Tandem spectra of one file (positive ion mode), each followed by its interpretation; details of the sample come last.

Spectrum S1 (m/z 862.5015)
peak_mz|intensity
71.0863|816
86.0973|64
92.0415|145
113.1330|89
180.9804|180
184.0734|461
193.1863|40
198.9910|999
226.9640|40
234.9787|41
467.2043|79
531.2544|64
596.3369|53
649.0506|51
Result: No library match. No confident formula. Low-mass fragments fit 113.1330 C8H17+, 86.0973 C5H12N+, 71.0863 C5H11+. Observed at 753 s.

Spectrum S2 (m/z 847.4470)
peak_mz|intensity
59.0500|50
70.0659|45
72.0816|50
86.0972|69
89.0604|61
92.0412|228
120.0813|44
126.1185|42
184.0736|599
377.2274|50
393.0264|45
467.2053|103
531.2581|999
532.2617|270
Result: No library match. No confident formula. Low-mass fragments fit 89.0604 C4H9O2+, 86.0972 C5H12N+. Observed at 747 s.

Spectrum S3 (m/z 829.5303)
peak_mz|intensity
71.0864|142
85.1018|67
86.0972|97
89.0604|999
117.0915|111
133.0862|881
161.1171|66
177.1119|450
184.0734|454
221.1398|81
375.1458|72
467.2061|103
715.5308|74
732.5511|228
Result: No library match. No confident formula. Low-mass fragments fit 133.0862 C6H13O3+, 117.0915 C6H13O2+, 89.0604 C4H9O2+, 86.0972 C5H12N+, 85.1018 C6H13+, 71.0864 C5H11+. Often a marker: 133.0862 (polyethylene glycol unit), 89.0604 (polyethylene glycol unit); isomers are possible. Observed at 751 s.

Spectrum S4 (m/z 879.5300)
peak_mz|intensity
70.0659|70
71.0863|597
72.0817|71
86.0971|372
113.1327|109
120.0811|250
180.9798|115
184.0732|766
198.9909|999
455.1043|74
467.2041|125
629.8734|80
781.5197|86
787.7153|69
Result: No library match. No confident formula. Low-mass fragments fit 113.1327 C8H17+, 86.0971 C5H12N+, 71.0863 C5H11+, 70.0659 C4H8N+. Observed at 724 s.

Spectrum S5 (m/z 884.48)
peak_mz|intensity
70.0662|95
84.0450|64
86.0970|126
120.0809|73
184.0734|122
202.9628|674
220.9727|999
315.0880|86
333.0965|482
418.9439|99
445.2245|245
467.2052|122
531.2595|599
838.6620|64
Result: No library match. No confident formula. Low-mass fragments fit 86.0970 C5H12N+, 84.0450 C4H6NO+. Observed at 737 s.

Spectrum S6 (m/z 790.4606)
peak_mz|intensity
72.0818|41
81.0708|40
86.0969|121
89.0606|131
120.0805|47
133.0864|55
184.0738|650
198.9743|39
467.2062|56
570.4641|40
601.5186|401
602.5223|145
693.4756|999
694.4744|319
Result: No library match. No confident formula. Low-mass fragments fit 133.0864 C6H13O3+, 89.0606 C4H9O2+, 86.0969 C5H12N+. Observed at 737 s.

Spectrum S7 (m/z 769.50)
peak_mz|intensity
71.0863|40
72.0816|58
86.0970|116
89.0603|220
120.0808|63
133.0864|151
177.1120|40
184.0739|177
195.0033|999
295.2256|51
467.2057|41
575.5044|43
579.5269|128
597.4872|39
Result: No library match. No confident formula. Low-mass fragments fit 133.0864 C6H13O3+, 89.0603 C4H9O2+, 86.0970 C5H12N+, 72.0816 C4H10N+. Often a marker: 133.0864 (polyethylene glycol unit), 89.0603 (polyethylene glycol unit); isomers are possible. Observed at 726 s.

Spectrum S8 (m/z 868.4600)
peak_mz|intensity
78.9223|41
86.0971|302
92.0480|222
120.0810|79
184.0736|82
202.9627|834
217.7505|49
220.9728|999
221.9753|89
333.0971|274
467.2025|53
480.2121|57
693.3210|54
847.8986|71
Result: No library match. No confident formula. Low-mass fragments fit 86.0971 C5H12N+. Observed at 704 s.

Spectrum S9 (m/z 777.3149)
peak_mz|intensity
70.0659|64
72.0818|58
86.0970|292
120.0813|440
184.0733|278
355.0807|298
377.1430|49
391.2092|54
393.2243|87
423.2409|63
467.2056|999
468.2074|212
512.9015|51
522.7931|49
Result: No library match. No confident formula. Low-mass fragments fit 86.0970 C5H12N+, 70.0659 C4H8N+. Observed at 689 s.

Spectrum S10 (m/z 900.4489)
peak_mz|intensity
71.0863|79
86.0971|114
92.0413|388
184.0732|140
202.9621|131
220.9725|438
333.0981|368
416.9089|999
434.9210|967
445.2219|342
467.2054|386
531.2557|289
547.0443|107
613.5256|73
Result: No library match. No confident formula. Low-mass fragments fit 86.0971 C5H12N+, 71.0863 C5H11+. Observed at 754 s.

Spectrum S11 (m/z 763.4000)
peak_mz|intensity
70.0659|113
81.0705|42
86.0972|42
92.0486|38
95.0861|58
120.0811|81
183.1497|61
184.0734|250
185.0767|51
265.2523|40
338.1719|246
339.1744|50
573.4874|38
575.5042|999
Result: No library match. No confident formula. Low-mass fragments fit 95.0861 C7H11+, 70.0659 C4H8N+. Observed at 732 s.

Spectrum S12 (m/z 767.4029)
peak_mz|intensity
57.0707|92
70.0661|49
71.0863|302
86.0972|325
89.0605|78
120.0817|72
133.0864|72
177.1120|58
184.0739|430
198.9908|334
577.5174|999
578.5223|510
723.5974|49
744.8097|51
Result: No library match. No confident formula. Low-mass fragments fit 133.0864 C6H13O3+, 89.0605 C4H9O2+, 86.0972 C5H12N+, 71.0863 C5H11+, 57.0707 C4H9+. Observed at 691 s.

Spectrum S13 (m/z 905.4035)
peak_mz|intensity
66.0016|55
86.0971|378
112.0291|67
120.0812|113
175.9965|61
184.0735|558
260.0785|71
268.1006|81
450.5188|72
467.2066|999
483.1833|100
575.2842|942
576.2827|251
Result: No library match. No confident formula. Low-mass fragments fit 86.0971 C5H12N+. Observed at 727 s.

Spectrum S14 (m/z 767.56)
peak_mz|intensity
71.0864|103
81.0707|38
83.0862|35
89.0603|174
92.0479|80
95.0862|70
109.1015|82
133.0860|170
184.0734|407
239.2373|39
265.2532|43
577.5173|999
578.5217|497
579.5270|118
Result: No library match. No confident formula. Low-mass fragments fit 109.1015 C8H13+, 95.0862 C7H11+, 89.0603 C4H9O2+, 71.0864 C5H11+. Often a marker: 89.0603 (polyethylene glycol unit); isomers are possible. Observed at 748 s.

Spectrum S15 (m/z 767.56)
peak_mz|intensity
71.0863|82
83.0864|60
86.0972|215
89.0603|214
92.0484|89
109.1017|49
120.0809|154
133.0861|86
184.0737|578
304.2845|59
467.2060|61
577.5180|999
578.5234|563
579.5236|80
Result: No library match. No confident formula. Low-mass fragments fit 89.0603 C4H9O2+, 86.0972 C5H12N+, 83.0864 C6H11+, 71.0863 C5H11+. Often a marker: 89.0603 (polyethylene glycol unit); isomers are possible. Observed at 711 s.

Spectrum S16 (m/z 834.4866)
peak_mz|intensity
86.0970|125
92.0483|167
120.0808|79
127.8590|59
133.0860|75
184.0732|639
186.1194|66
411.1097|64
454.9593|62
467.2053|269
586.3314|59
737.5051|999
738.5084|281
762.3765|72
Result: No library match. No confident formula. Low-mass fragments fit 86.0970 C5H12N+. Observed at 757 s.

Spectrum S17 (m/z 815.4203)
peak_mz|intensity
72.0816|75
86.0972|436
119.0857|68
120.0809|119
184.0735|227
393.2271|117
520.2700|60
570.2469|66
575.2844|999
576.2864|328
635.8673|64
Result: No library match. No confident formula. Low-mass fragments fit 119.0857 C9H11+, 86.0972 C5H12N+, 72.0816 C4H10N+. Observed at 702 s.

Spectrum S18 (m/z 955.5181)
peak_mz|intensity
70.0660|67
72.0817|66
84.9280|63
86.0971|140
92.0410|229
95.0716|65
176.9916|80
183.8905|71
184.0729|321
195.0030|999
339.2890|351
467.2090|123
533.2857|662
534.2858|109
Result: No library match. No confident formula. Low-mass fragments fit 86.0971 C5H12N+, 72.0817 C4H10N+, 70.0660 C4H8N+. Observed at 752 s.

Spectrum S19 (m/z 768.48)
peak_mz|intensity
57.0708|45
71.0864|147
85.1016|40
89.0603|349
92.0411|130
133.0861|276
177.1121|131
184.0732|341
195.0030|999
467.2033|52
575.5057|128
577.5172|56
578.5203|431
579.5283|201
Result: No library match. No confident formula. Low-mass fragments fit 133.0861 C6H13O3+, 89.0603 C4H9O2+, 71.0864 C5H11+. Often a marker: 133.0861 (polyethylene glycol unit), 89.0603 (polyethylene glycol unit); isomers are possible. Observed at 746 s.

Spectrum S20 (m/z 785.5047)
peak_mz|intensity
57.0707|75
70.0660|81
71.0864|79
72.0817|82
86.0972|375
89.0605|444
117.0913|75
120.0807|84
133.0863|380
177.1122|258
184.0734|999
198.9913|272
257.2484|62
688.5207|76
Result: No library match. No confident formula. Low-mass fragments fit 133.0863 C6H13O3+, 117.0913 C6H13O2+, 89.0605 C4H9O2+, 86.0972 C5H12N+, 72.0817 C4H10N+, 71.0864 C5H11+, 70.0660 C4H8N+, 57.0707 C4H9+. Often a marker: 133.0863 (polyethylene glycol unit), 89.0605 (polyethylene glycol unit); isomers are possible. Observed at 692 s.

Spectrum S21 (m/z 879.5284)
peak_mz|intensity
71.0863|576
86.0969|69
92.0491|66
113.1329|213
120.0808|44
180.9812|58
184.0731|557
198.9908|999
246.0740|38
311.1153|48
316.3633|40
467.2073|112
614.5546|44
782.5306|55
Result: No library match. No confident formula. Low-mass fragments fit 113.1329 C8H17+, 92.0491 C6H6N+, 86.0969 C5H12N+, 71.0863 C5H11+. Observed at 746 s.

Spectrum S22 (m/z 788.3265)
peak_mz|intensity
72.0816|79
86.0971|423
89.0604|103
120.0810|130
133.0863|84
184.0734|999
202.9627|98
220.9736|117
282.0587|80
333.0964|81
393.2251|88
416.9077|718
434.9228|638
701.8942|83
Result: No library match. No confident formula. Low-mass fragments fit 133.0863 C6H13O3+, 89.0604 C4H9O2+, 86.0971 C5H12N+, 72.0816 C4H10N+. Observed at 689 s.

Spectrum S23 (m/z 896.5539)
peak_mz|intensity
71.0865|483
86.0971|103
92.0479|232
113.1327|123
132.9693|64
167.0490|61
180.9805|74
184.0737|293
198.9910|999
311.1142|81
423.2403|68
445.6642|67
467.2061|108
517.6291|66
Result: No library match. No confident formula. Low-mass fragments fit 113.1327 C8H17+, 86.0971 C5H12N+, 71.0865 C5H11+. Observed at 754 s.

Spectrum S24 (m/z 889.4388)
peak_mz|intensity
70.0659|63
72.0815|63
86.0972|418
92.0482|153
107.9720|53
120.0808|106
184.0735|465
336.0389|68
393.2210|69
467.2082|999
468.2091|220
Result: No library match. No confident formula. Low-mass fragments fit 86.0972 C5H12N+, 72.0815 C4H10N+, 70.0659 C4H8N+. Observed at 700 s.

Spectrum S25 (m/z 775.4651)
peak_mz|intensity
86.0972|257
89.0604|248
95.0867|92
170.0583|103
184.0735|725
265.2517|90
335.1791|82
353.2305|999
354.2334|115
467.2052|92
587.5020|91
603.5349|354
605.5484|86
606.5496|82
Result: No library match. No confident formula. Low-mass fragments fit 89.0604 C4H9O2+, 86.0972 C5H12N+. Often a marker: 89.0604 (polyethylene glycol unit); isomers are possible. Observed at 719 s.

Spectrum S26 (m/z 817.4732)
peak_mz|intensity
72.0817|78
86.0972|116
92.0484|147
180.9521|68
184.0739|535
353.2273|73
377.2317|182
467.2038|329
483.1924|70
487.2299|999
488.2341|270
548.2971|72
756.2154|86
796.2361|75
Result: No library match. No confident formula. Low-mass fragments fit 86.0972 C5H12N+, 72.0817 C4H10N+. Observed at 730 s.

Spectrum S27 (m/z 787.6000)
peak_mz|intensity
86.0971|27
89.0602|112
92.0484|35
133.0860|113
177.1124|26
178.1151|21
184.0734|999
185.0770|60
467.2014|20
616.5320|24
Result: Tentative composition C44H85NO8P+. What was isolated is the M+1 isotope of that ion. Confidence 0.78. Observed at 757 s.

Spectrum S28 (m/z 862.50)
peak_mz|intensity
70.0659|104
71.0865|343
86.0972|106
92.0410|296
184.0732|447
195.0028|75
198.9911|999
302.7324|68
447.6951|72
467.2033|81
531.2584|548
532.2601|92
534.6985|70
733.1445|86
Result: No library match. No confident formula. Low-mass fragments fit 86.0972 C5H12N+, 70.0659 C4H8N+. Observed at 718 s.

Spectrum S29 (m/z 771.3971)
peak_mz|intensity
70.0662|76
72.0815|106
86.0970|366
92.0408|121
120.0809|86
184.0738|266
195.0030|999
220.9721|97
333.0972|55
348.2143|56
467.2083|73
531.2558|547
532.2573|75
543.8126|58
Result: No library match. No confident formula. Low-mass fragments fit 86.0970 C5H12N+, 72.0815 C4H10N+. Observed at 703 s.

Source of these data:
Sample origin: Nostoc punctiforme
Mass spectrometer: Q Exactive
Preparation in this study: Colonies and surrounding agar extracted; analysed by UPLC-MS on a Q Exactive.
Genotype: wild type
Strain: ATCC 29133 (PCC 73102)
Title: Nostoc punctiforme ATCC 29133
